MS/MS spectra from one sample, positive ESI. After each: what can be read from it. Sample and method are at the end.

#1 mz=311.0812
92.0500(155) [C6H6N+]; 108.0448(356) [C6H6NO+]; 127.0509(35); 141.0538(32); 154.0616(101) [C6H8N3O2+]
155.0689(67); 156.0118(357) [C6H6NO2S+]; 156.0772(999) [C6H10N3O2+]; 157.0799(62); 173.0587(87)
218.0231(90) [C6H8N3O4S+]; 230.0810(54); 245.1040(116) [C12H13N4O2+]; 311.0817(178) [precursor]
Likely Sulfadimethoxine, COc1cc(NS(=O)(=O)c2ccc(N)cc2)nc(OC)n1 (C12H14N4O4S, [M+H]+). Class: Benzene and substituted derivatives. Confidence 0.79. RT = 260 s.
Candidates for C12H14N4O4S [M+H]+, with the chance of each: Sulfadimethoxine, COc1cc(NS(=O)(=O)c2ccc(N)cc2)nc(OC)n1: 0.79; sulphamoprine, COc1cc(OC)nc(NS(=O)(=O)c2ccc(N)cc2)n1: 0.09; Sulfadoxine, COc1ncnc(NS(=O)(=O)c2ccc(N)cc2)c1OC: 0.05; something else: 0.07

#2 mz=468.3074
97.0654(88) [C6H9O+]; 109.1004(101); 110.0715(512) [C5H8N3+]; 111.0781(61); 123.0427(72)
123.0815(86); 137.0590(97); 139.0073(57); 156.0774(287) [C6H10N3O2+]; 157.0802(93)
179.0668(70) [C5H11N2O5+]; 179.1028(101) [C6H15N2O4+]; 181.0824(133); 191.0642(55); 209.0791(88)
211.0670(62); 223.0950(171) [C10H13N3O3+•]; 237.1116(61); 251.1238(79) [C9H19N2O6+]; 267.1235(176) [C14H19O5+]
281.1394(92) [C15H21O5+]; 295.1502(139); 309.1641(61); 339.1399(73); 345.1421(110)
422.3036(232) [C23H40N3O4+]; 423.3032(71); 468.3067(999) [precursor]
Tentative composition C24H42N3O6+. Confidence 0.80. RT = 275 s

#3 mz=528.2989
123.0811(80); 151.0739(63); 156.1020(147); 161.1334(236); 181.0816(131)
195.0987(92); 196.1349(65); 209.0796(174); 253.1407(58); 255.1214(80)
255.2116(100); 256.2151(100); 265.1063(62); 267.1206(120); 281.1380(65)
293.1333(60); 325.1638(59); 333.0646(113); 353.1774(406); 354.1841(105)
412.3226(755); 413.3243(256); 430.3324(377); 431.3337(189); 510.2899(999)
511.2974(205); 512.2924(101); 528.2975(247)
Composition C27H46NO7S+; not identified further. A better scan would help confirm this. RT = 262 s

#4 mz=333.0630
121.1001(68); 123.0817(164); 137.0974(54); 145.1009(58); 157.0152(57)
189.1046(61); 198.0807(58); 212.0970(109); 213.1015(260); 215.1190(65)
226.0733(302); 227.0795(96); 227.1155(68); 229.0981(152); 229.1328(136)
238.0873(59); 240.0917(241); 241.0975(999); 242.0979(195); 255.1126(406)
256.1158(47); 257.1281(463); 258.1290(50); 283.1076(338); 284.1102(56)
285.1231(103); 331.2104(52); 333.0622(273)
Composition C12H14N4NaO4S+; not identified further. Another ion of the same compound would help confirm this. Some main peaks are unassigned, so the spectrum may be mixed. RT = 262 s

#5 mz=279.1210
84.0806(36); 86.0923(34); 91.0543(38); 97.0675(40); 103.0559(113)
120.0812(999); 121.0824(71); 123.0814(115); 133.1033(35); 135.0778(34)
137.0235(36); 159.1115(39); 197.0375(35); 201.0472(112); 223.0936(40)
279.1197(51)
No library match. Formula: undetermined. By mass alone: 120.0812 C8H10N+. Commonly read as 120.0812 (phenylalanine immonium), though other structures fit. RT = 209 s

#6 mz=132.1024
67.0544(45) [C5H7+]; 69.0711(125); 78.9977(53); 84.0833(79); 86.0969(999) [C5H12N+]
87.0997(187); 118.0651(41)
Tentatively Leucine, CC(C)CC(N)C(=O)O or a related isomer (C6H13NO2, [M+H]+). A better scan would help confirm this. Confidence 0.52. RT = 22 s.
Candidates for C6H13NO2 [M+H]+, with the chance of each: Leucine, CC(C)CC(N)C(=O)O: 0.52; Isoleucine, CCC(C)C(N)C(=O)O: 0.08; something else: 0.40

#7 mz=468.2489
121.0620(30); 181.0846(38); 209.0783(99); 223.0959(51); 239.0918(45) [C12H15O5+]
253.1416(36); 265.1106(38); 267.1217(93); 271.1422(50); 281.1337(39)
283.1436(42); 285.1609(227) [C17H21N2O2+]; 343.1631(216); 344.1732(999) [C19H24N2O4+•]; 345.1740(207)
346.1872(41); 468.2448(50)
Tentative composition C26H34N3O5+. Possibly formed in the source. Confidence 0.88. RT = 265 s

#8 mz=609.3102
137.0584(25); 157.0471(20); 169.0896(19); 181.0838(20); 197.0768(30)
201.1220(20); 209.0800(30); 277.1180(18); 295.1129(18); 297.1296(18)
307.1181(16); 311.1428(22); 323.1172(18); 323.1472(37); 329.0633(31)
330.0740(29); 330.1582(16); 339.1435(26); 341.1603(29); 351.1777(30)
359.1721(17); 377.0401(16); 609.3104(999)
Tentative composition C26H50NaO14+. Another ion of the same compound would help confirm this. RT = 227 s

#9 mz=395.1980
120.0821(50) [C8H10N+]; 124.0793(39); 209.0798(36); 211.0934(34); 212.1072(104) [C14H14NO+]
226.1230(141) [C15H16NO+]; 271.1202(999) [C16H17NO3+•]; 272.1254(283); 273.1343(36); 395.1925(35)
Tentative composition C23H27N2O4+. A better scan would help confirm this. Confidence 0.75. RT = 245 s

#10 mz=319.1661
106.0656(84) [C7H8N+]; 124.0764(49) [C7H10NO+]; 132.0808(49) [C9H10N+]; 134.0600(142) [C8H8NO+]; 135.0679(99)
136.0756(35); 148.0761(999) [C9H10NO+]; 149.0803(107); 150.0886(36); 166.0864(789) [C9H12NO2+]
167.0895(76); 176.0711(174) [C10H10NO2+]; 194.0815(507) [C10H12NO3+]; 195.0855(66); 259.1427(53)
273.1583(50)
C17H23N2O4+; most likely C17H22N2O4 as [M+H]+. No structure assigned. Confidence 0.88. RT = 258 s

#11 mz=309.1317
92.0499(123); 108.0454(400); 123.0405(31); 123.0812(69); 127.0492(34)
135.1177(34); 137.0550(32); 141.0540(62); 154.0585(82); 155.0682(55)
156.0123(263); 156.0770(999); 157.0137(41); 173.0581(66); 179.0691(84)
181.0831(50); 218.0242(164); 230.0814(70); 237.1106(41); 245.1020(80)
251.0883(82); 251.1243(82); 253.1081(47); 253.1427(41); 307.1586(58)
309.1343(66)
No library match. Formula: undetermined. By mass alone: 156.0770 C6H10N3O2+, 92.0499 C6H6N+. RT = 267 s

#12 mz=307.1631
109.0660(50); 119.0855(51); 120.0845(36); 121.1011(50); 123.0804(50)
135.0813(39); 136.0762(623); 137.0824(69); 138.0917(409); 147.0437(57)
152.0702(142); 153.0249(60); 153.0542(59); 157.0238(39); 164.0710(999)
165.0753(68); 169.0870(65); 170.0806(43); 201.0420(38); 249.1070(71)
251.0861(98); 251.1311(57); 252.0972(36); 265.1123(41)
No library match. Formula: undetermined. By mass alone: 169.0870 C9H13O3+, 138.0917 C8H12NO+, 136.0762 C8H10NO+, 119.0855 C9H11+. Commonly read as 136.0762 (tyrosine immonium), though other structures fit. RT = 230 s

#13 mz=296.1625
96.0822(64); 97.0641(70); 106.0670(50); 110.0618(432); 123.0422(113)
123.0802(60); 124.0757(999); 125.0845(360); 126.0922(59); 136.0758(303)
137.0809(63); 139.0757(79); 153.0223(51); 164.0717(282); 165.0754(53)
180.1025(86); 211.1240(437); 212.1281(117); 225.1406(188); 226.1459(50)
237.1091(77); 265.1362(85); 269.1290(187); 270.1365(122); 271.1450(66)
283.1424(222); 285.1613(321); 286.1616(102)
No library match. Formula: undetermined. By mass alone: 136.0758 C8H10NO+, 126.0922 C7H12NO+, 124.0757 C7H10NO+. Commonly read as 136.0758 (tyrosine immonium), though other structures fit. RT = 282 s

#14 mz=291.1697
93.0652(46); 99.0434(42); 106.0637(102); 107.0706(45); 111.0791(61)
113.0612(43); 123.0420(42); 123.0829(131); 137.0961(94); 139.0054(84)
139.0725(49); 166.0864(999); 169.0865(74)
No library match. Tentative formulas, best first: C16H23N2O3+ 0.14. RT = 279 s

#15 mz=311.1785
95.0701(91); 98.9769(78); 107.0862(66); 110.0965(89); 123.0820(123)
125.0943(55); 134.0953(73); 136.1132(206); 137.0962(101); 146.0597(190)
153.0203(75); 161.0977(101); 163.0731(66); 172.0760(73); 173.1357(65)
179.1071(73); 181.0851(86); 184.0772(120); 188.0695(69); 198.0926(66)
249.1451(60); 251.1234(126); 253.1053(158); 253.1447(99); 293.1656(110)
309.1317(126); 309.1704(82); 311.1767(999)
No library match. Formula: undetermined. By mass alone: 137.0962 C9H13O+, 110.0965 C7H12N+, 107.0862 C8H11+. RT = 204 s

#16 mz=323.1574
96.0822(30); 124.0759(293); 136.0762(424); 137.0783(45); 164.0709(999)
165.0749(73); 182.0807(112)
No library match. Formula: undetermined. By mass alone: 136.0762 C8H10NO+, 124.0759 C7H10NO+. Commonly read as 136.0762 (tyrosine immonium), though other structures fit. RT = 220 s

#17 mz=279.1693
86.0965(43) [C5H12N+]; 91.0569(33); 103.0538(98) [C8H7+]; 107.0481(60); 120.0808(999) [C8H10N+]
121.0824(87); 123.0848(38); 125.0216(38); 159.1164(32); 161.0973(43) [C11H13O+]
175.0351(125); 191.0285(48); 193.0427(183); 201.0444(44); 205.0168(41)
209.0391(60); 223.0953(44)
Tentatively 2-[[(2S)-2-amino-3-phenylpropanoyl]amino]hexanoic acid, CCCCC(NC(=O)C(N)Cc1ccccc1)C(=O)O or a related isomer (C15H22N2O3, [M+H]+). Class: Carboxylic acids and derivatives. A better scan would help confirm this. Confidence 0.51. RT = 195 s

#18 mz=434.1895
127.0847(198); 129.1364(67); 159.0592(97) [C6H11N2OS+]; 169.0969(493) [C8H13N2O2+]; 170.0994(132)
183.1106(72); 200.0862(67) [C8H14N3OS+]; 201.0697(271); 222.1587(71); 232.1084(81) [C12H14N3O2+]
235.0568(91) [C8H15N2O2S2+]; 240.1698(167); 251.1233(75); 254.1338(87) [C12H20N3OS+]; 257.1963(136)
267.1234(73); 272.1392(72); 304.1151(83) [C12H22N3O2S2+]; 305.1414(68); 308.1261(75) [C15H22N3S2+]
308.2095(88) [C15H26N5O2+]; 321.1059(74) [C11H21N4O3S2+]; 323.1577(228) [C12H27N4O2S2+]; 374.1667(167); 375.1688(75)
392.1784(191) [C15H30N5O3S2+]; 416.1741(133); 434.1885(999) [precursor]
C17H32N5O4S2+; most likely C17H31N5O4S2 as [M+H]+. No structure assigned. A better scan would help confirm this. Confidence 0.81. RT = 27 s

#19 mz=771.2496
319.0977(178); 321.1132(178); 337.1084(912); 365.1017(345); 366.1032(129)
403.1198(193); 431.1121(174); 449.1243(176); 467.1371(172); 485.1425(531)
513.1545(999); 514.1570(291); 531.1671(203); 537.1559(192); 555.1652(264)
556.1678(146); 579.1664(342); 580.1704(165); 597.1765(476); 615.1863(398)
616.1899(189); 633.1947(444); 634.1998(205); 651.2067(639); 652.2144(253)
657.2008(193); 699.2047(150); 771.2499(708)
Tentatively Cc1cc(O)c(-c2cc(=O)c3c(C)cc(O)c(C4OC(CO)C(O)C(O)C4O)c3o2)c(CC(=O)c2c(C)cc(O)c(C3OC(CO)C(O)C(O)C3O)c2O)c1 (C38H42O17, [M+H]+). RT = 229 s

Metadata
Organism listed for the study: Homo sapiens
Acquired on: maXis
Preparation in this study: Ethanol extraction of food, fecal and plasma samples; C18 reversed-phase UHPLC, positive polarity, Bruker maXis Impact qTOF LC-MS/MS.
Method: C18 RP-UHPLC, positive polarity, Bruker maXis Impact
Extract: ethanol
Data set: CIAO C18-LC-MS/MS Positive Polarity
